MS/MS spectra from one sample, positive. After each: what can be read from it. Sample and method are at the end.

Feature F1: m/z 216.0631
[62.0608,100%] [C2H8NO+] [70.0658,96%] [C4H8N+] [130.0499,35%] [C5H8NO3+ loss of H7O3P] [98.9846,21%] [H4O4P+] [84.0449,19%] [C4H6NO+] [198.0524,16%] [C5H13NO5P+ loss of H2O] [72.0814,14%] [C4H10N+] [159.0763,14%] [173.0209,13%] [C3H10O6P+ loss of C2H5N] [142.0499,12%] [154.0862,12%] [114.0552,10%] [C5H8NO2+] [84.0813,10%] [C5H10N+] [116.0708,8%] [C5H10NO2+ loss of H5O4P] [200.0918,8%] [216.0622,8%] [precursor] [106.0501,7%] [C3H8NO3+] [128.9509,6%] [200.1030,6%] [97.0652,4%] [129.1022,4%] [90.0554,4%] [C3H8NO2+]
Likely glycerol-3-phosphoethanolamine, NCCOP(=O)(O)OCC(O)CO (C5H14NO6P, [M+H]+). Observed at 0.3 min.
Structure candidates for C5H14NO6P [M+H]+, most likely first: glycerol-3-phosphoethanolamine, NCCOP(=O)(O)OCC(O)CO (0.86) | something else (0.14)

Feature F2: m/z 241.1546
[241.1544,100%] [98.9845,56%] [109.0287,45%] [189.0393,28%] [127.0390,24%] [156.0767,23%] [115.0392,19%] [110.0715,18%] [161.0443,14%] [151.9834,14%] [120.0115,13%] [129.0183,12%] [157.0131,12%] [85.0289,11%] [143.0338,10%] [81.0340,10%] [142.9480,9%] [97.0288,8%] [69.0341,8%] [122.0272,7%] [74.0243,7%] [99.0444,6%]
Best ion formula, uncertain: C12H21N2O3+. A better scan would help confirm this. Observed at 0.3 min.

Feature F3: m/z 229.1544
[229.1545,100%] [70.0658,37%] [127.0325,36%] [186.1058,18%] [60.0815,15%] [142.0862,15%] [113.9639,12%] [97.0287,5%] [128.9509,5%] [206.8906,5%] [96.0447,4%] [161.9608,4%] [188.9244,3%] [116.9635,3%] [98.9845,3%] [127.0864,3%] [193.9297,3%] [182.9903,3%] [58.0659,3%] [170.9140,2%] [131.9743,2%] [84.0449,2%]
Best ion formula, uncertain: C11H21N2O3+. A better scan would help confirm this. Observed at 0.3 min.

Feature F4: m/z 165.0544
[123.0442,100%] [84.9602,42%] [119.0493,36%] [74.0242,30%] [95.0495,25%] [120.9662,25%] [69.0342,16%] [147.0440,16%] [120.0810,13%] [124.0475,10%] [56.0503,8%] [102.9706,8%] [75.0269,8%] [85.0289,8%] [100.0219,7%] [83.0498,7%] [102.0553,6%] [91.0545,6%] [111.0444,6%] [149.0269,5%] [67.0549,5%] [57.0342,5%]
Precursor loses H2O to 147.0440, C2H2O to 123.0442, CH2O2 to 119.0493. Low-mass fragments fit 123.0442 C7H7O2+, 111.0444 C6H7O2+, 102.0553 C4H8NO2+, 95.0495 C6H7O+, 91.0545 C7H7+, 85.0289 C4H5O2+, 83.0498 C5H7O+. Observed at 0.3 min.

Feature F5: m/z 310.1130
[274.0918,100%] [C11H16NO7+ loss of 2 H2O] [121.0286,92%] [C7H5O2+] [167.0338,62%] [C8H7O4+] [292.1024,60%] [C11H18NO8+ loss of H2O] [197.0444,46%] [C9H9O5+] [162.0217,42%] [179.0482,41%] [130.0500,41%] [C5H8NO3+] [226.0707,31%] [C10H12NO5+ loss of CH8O4] [112.0396,29%] [C5H6NO2+] [179.0339,27%] [C9H7O4+] [84.0449,27%] [C4H6NO+] [76.0222,26%] [148.0604,25%] [C5H10NO4+] [60.0451,23%] [C2H6NO+] [151.0388,22%] [C8H7O3+] [97.0288,20%] [C5H5O2+] [196.0604,19%] [C9H10NO4+] [100.0219,18%] [214.0709,16%] [C9H12NO5+ loss of C2H8O4] [208.0604,16%] [C10H10NO4+] [256.0817,16%] [C11H14NO6+ loss of 3 H2O]
[M+H]+ of C11H19NO9; best candidate, uncertain: N-acetylneuraminate, CC(=O)NC1C(O)CC(O)(C(=O)O)OC1C(O)C(O)CO. Likely class: Organooxygen compounds. Observed at 0.3 min.
Structure candidates for C11H19NO9 [M+H]+, most likely first: N-acetylneuraminate, CC(=O)NC1C(O)CC(O)(C(=O)O)OC1C(O)C(O)CO (0.61) | Aceneuramic acid, CC(=O)NC(C(O)CC(=O)C(=O)O)C(O)C(O)C(O)CO (0.08) | CC(=O)NC(C(O)C(O)CO)C1OC(O)(C(=O)O)CC1O (0.04) | CC(=O)NC1C(O)CC2(OC1C(O)C(O)CO)OC2(O)O (0.03) | something else (0.24)

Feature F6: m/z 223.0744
[134.0271,100%] [C4H8NO2S+ loss of C3H7NO2] [88.0221,35%] [C3H6NS+] [127.0391,29%] [C6H7O3+ loss of CH8N2OS] [109.0287,17%] [C6H5O2+] [223.0745,9%] [precursor] [56.0503,8%] [C3H6N+] [103.0393,7%] [C4H7O3+] [69.0342,5%] [C4H5O+] [98.9845,5%] [135.0305,5%] [81.0341,4%] [172.9522,3%] [99.0445,3%]
Likely Cystathionine, NC(CCSCC(N)C(=O)O)C(=O)O (C7H14N2O4S, [M+H]+). Likely class: Carboxylic acids and derivatives. Observed at 0.3 min.
Structure candidates for C7H14N2O4S [M+H]+, most likely first: Cystathionine, NC(CCSCC(N)C(=O)O)C(=O)O (0.83) | something else (0.17)

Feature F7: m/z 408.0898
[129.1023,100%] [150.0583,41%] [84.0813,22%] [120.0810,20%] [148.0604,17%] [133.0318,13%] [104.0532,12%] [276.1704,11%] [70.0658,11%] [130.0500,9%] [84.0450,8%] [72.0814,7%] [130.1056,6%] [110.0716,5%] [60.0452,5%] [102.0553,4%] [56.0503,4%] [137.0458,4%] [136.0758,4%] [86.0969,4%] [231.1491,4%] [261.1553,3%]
Low-mass fragments fit 148.0604 C5H10NO4+, 130.0500 C5H8NO3+, 129.1023 C6H13N2O+, 120.0810 C8H10N+, 110.0716 C5H8N3+, 84.0813 C5H10N+, 84.0450 C4H6NO+. Often a marker: 120.0810 (phenylalanine immonium), 84.0813 (lysine or pipecolate immonium); isomers are possible. Observed at 0.3 min.

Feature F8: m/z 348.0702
[136.0618,100%] [C5H6N5+] [129.1023,16%] [C6H13N2O+] [72.0814,14%] [C4H10N+] [86.0970,11%] [C5H12N+] [348.0698,7%] [precursor] [137.0652,7%] [148.0604,6%] [C5H10NO4+] [201.1232,6%] [132.1020,6%] [84.0813,5%] [C5H10N+] [130.0500,5%] [C5H8NO3+] [97.0288,4%] [84.0450,4%] [187.1073,4%] [173.1286,4%] [102.0554,3%]
[M+H]+ of C10H14N5O7P; probably 3'-AMP, Nc1ncnc2c1ncn2C1OC(CO)C(OP(=O)(O)O)C1O or a near isomer. Likely class: Purine nucleotides. Observed at 0.3 min.
Structure candidates for C10H14N5O7P [M+H]+, most likely first: 2'-Adenylic acid, Nc1ncnc2c1ncn2C1OC(CO)C(O)C1OP(=O)(O)O (0.30) | 3'-AMP, Nc1ncnc2c1ncn2C1OC(CO)C(OP(=O)(O)O)C1O (0.10) | Nc1ncnc2c1ncn2C1OC(CO)C(O)(P(=O)(O)O)C1O (0.06) | Nc1ncnc2c1ncn2C1OC(CO)C2OP(O)(O)(O)OC21 (0.05) | Nc1ncnc2c1ncn2C1(P(=O)(O)O)OC(CO)C(O)C1O (0.04) | something else (0.45)

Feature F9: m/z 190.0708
[130.0499,100%] [C5H8NO3+ loss of C2H4O2] [86.0969,91%] [84.0449,31%] [C4H6NO+] [102.0553,19%] [C4H8NO2+ loss of C3H4O3] [148.0603,16%] [C5H10NO4+ loss of C2H2O] [87.1003,11%] [74.0607,9%] [C3H8NO+] [69.0705,6%] [C5H9+] [131.0533,6%] [128.0528,6%] [72.0813,4%] [C4H10N+] [174.0583,4%] [128.9508,4%] [120.0657,3%] [118.0864,3%] [102.0376,3%]
[M+H]+ of C7H11NO5; best candidate, uncertain: N-acetyl-dl-glutamic acid, CC(=O)NC(CCC(=O)O)C(=O)O. Likely class: Carboxylic acids and derivatives. Observed at 0.4 min.
Structure candidates for C7H11NO5 [M+H]+, most likely first: N-acetyl-dl-glutamic acid, CC(=O)NC(CCC(=O)O)C(=O)O (0.60) | something else (0.40)

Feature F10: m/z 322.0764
[112.0508,100%] [84.0449,99%] [C4H6NO+] [86.0969,90%] [C5H12N+] [132.1019,88%] [212.0552,86%] [C9H10NO5+] [194.0447,65%] [C9H8NO4+] [130.0499,57%] [C5H8NO3+] [258.0606,44%] [C10H12NO7+ loss of CH2O2 + H2O] [240.0500,42%] [C10H10NO6+ loss of CH6O4] [102.0553,25%] [C4H8NO2+] [174.0397,24%] [C6H8NO5+] [276.0712,20%] [C10H14NO8+ loss of CH2O2] [85.0289,17%] [C4H5O2+] [222.0394,17%] [C10H8NO5+] [156.0656,13%] [C7H10NO3+] [166.0500,13%] [C8H8NO3+] [195.0478,10%] [176.0384,10%] [156.0291,10%] [C6H6NO4+] [190.0709,9%] [C7H12NO5+] [286.0551,8%] [213.0592,8%]
C11H16NO10+; most likely C11H15NO10 as [M+H]+. No structure assigned. Likely class: Carboxylic acids and derivatives. Observed at 0.4 min.
Structure candidates for C11H15NO10 [M+H]+, most likely first: O=C(O)CCC(NC(=O)CC(O)(CC(=O)O)C(=O)O)C(=O)O (0.41) | O=C(O)CCC(NC(=O)C(O)(CC(=O)O)CC(=O)O)C(=O)O (0.08) | something else (0.51)

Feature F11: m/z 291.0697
[159.0277,100%] [C5H4N4NaO+] [268.8908,29%] [250.8802,15%] [72.0815,14%] [C4H10N+] [86.0970,9%] [291.0700,9%] [precursor] [173.1285,6%] [160.0311,6%] [191.1025,6%] [74.0607,5%] [C3H8NO+] [58.0659,5%] [C3H8N+] [201.1233,5%] [128.1073,4%] [70.0658,4%] [C4H8N+] [130.0501,3%] [88.0399,3%]
[M+Na]+ of C10H12N4O5; best candidate, uncertain: Inosine, O=c1nc[nH]c2c1ncn2C1OC(CO)C(O)C1O. Likely class: Purine nucleosides. Observed at 0.4 min.
Structure candidates for C10H12N4O5 [M+Na]+, most likely first: Inosine, O=c1nc[nH]c2c1ncn2C1OC(CO)C(O)C1O (0.58) | O=C1N=CN=C2C1C=NN2C1OC(CO)C(O)C1O (0.04) | something else (0.38)

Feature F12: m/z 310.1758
[213.1233,100%] [C10H17N2O3+ loss of C5H7NO] [70.0658,82%] [C4H8N+] [310.1760,36%] [precursor] [126.0551,24%] [C6H8NO2+] [116.0709,22%] [C5H10NO2+] [98.0605,21%] [C5H8NO+] [195.1129,14%] [C10H15N2O2+] [292.0486,14%] [190.0168,13%] [214.1271,12%] [188.0013,12%] [132.0115,7%] [232.0271,5%] [144.0113,5%] [218.0118,5%] [167.1180,5%] [C9H15N2O+] [136.0759,5%] [C8H10NO+] [120.0811,5%] [C8H10N+] [274.0916,5%] [188.0550,4%] [246.0433,4%] [172.0061,3%]
[M+H]+ of C15H23N3O4; probably Pro-Pro-Pro, O=C(O)C1CCCN1C(=O)C1CCCN1C(=O)C1CCCN1 or a near isomer. Likely class: Polypeptides. Observed at 0.4 min.
Structure candidates for C15H23N3O4 [M+H]+, most likely first: Pro-Pro-Pro, O=C(O)C1CCCN1C(=O)C1CCCN1C(=O)C1CCCN1 (0.75) | something else (0.25)

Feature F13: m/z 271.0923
[139.0502,100%] [C6H7N2O2+] [84.0813,23%] [C5H10N+] [70.0658,21%] [C4H8N+] [152.0706,21%] [C8H10NO2+] [140.0342,20%] [C6H6NO3+] [175.1190,11%] [132.0444,8%] [C8H6NO+] [140.0534,8%] [86.0970,7%] [C5H12N+] [173.1286,7%] [183.0846,6%] [219.0054,6%] [93.0340,5%] [C6H5O+] [150.0552,5%] [C8H8NO2+] [138.0492,5%] [60.0451,5%] [C2H6NO+] [227.0847,4%] [137.0458,4%] [72.0814,4%] [C4H10N+] [57.0343,4%] [C3H5O+] [110.0716,4%] [219.0764,4%]
C11H15N2O6+; most likely C11H14N2O6 as [M+H]+. No structure assigned. Observed at 0.4 min.
Structure candidates for C11H14N2O6 [M+H]+, most likely first: 1 Beta-ribofuranosylpyridin-4-one 3-carboxamide, NC(=O)c1cn(C2OC(CO)C(O)C2O)ccc1=O (0.13) | something else (0.87)

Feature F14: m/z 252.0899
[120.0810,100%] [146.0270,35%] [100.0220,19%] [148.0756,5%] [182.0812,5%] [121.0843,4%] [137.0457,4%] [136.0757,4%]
Tentative formulas, best first: C9H18NO5S+ (73% of fragment height). Top candidate: [M+H]+ of C9H17NO5S. Under C9H18NO5S+: assigned ions: 182.0812 C9H12NO3+, 148.0756 C9H10NO+, 146.0270 C5H8NO2S+, 120.0810 C8H10N+, 100.0220 C4H6NS+. Observed at 0.4 min.

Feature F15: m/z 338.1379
[116.0708,100%] [C5H10NO2+] [150.0583,85%] [C5H12NO2S+] [143.0815,81%] [C6H11N2O2+] [161.0920,70%] [C6H13N2O3+] [189.0869,70%] [C7H13N2O4+] [104.0532,29%] [C4H10NS+] [98.0605,26%] [C5H8NO+] [133.0319,21%] [C5H9O2S+] [320.1271,20%] [C12H22N3O5S+ loss of H2O] [60.0452,18%] [C2H6NO+] [209.1032,17%] [C8H17O6+] [251.1059,17%] [C9H19N2O4S+ loss of C3H5NO2] [74.0607,17%] [C3H8NO+] [110.0715,13%] [C5H8N3+] [171.0763,12%] [C7H11N2O3+] [56.0502,11%] [C3H6N+] [192.0767,10%] [C9H10N3O2+] [84.0448,8%] [C4H6NO+] [261.0900,7%] [C10H17N2O4S+ loss of C2H7NO2] [144.0847,7%] [70.0658,7%] [C4H8N+] [181.1083,7%] [C7H17O5+]
[M+H]+ of C12H23N3O6S; a weak lead is Ser-Thr-Met, CSCCC(NC(=O)C(NC(=O)C(N)CO)C(C)O)C(=O)O or something close to it. Likely class: Carboxylic acids and derivatives. Observed at 0.4 min.
Structure candidates for C12H23N3O6S [M+H]+, most likely first: Ser-Thr-Met, CSCCC(NC(=O)C(NC(=O)C(N)CO)C(C)O)C(=O)O (0.41) | something else (0.59)

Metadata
Source: Homo sapiens
MS platform: Q Exactive
Study design: Untargeted LC-MS metabolomics of post-mortem brain tissue from a large cohort of older adults.
Material: brain tissue
Data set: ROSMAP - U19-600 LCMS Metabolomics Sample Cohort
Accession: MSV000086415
